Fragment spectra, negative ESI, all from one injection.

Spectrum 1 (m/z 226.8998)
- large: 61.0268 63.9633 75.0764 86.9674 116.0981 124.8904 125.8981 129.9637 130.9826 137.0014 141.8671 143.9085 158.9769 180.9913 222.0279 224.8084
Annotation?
Reads as inorganic or metal-containing ion. The spectrum may be mixed. RT 3.8 min. Collision energy 40.

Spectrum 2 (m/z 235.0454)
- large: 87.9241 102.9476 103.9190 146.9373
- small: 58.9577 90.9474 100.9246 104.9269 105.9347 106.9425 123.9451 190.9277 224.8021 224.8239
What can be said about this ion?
Reads as inorganic or metal-containing ion. The spectrum may be mixed. RT 3.8 min. Collision energy 40.

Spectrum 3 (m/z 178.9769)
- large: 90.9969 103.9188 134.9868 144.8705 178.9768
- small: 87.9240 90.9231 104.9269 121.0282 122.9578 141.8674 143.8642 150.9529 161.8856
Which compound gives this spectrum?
Reads as inorganic or metal-containing ion. RT 3.8 min. Collision energy 40.

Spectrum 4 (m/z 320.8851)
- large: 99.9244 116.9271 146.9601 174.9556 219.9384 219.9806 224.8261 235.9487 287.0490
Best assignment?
Reads as inorganic or metal-containing ion. RT 3.8 min. Collision energy 40.

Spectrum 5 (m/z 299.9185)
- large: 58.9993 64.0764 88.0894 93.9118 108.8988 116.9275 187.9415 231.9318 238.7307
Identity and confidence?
Reads as inorganic or metal-containing ion. RT 3.8 min. Collision energy 40.

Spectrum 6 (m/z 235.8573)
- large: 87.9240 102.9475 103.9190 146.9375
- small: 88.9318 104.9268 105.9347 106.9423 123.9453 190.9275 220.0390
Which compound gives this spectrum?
Reads as inorganic or metal-containing ion. The spectrum may be mixed. RT 3.8 min. Collision energy 40.

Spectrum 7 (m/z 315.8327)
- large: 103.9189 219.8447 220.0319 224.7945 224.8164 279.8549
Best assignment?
Reads as inorganic or metal-containing ion. A better scan would help confirm this. RT 3.8 min. Collision energy 40.

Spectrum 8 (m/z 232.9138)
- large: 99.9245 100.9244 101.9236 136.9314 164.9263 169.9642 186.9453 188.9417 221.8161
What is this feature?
Reads as inorganic or metal-containing ion. The spectrum may be mixed. RT 3.8 min. Collision energy 40.

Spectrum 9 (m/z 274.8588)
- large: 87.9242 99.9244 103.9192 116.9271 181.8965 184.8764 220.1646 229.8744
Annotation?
Reads as inorganic or metal-containing ion. RT 3.8 min. Collision energy 40.

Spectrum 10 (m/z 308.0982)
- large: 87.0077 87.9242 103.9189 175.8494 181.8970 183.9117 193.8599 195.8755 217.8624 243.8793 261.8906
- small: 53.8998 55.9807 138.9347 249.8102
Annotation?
Ion formula probably C11H18NO9-. This spectrum alone may not be enough to confirm it. Much of the strong signal is not assigned to this ion. The spectrum may be mixed. RT 3.8 min. Collision energy 40.

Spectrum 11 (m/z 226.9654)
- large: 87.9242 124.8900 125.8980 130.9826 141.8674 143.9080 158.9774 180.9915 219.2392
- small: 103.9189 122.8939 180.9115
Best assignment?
Reads as inorganic or metal-containing ion. The spectrum may be mixed. RT 3.8 min. Collision energy 40.

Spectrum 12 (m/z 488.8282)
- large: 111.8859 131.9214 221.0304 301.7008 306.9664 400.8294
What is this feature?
Reads as inorganic or metal-containing ion. RT 3.8 min. Collision energy 40.

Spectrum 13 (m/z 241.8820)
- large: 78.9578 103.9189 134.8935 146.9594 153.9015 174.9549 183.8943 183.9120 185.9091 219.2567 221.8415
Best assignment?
Reads as inorganic or metal-containing ion. The spectrum may be mixed. RT 3.8 min. Collision energy 40.

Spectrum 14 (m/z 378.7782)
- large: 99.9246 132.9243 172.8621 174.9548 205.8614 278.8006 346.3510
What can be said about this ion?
Reads as inorganic or metal-containing ion. RT 3.8 min. Collision energy 40.

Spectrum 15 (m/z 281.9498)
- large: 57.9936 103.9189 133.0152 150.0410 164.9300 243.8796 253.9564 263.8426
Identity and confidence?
Reads as inorganic or metal-containing ion. A better scan would help confirm this. The spectrum may be mixed. RT 3.8 min. Collision energy 40.

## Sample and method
Organism: Edwardsiella tarda
MS platform: Agilent 6470A
Preparation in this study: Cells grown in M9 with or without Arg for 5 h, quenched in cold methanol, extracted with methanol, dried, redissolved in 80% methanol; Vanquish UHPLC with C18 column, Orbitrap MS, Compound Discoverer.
Sample metadata: treatment: exogenous L-arginine; material: Bacterial cells; time: 5 h; strain: ATCC 15947; medium: M9 minimal medium
Title: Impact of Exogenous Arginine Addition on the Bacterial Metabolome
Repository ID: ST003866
